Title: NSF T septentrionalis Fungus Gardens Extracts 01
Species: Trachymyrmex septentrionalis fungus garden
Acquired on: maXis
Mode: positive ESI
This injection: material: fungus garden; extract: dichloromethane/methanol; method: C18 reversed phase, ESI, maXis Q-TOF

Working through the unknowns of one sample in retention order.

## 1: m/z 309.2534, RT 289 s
307.0808,6  272.1672,6  250.1003,5  233.1859,5  230.1283,5  213.8774,5  212.1506,4  211.8348,4  211.1529,26  210.1488,97[C12H20NO2+ (loss of C6H13N)]  209.1671,17  202.9056,3  198.9745,5  183.1571,15  182.1542,100[C11H20NO+]
Which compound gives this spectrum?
Ion C18H33N2O2+, likely [M+H]+ of C18H32N2O2; structure open. A better scan would help confirm this. (p = 0.83)

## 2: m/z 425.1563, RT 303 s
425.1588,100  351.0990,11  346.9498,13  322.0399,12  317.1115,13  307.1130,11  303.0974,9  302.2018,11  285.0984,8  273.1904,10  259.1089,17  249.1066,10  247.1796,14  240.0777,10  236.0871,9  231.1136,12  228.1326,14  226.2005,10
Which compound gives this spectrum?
Best ion formula, uncertain: C22H26NaO7+. A better scan would help confirm this.

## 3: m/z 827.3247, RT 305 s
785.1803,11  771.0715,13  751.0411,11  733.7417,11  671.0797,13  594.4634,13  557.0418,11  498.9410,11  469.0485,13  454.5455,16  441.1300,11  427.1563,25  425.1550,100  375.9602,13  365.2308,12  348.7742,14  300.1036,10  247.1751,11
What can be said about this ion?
Best ion formula, uncertain: C44H52NaO14+.
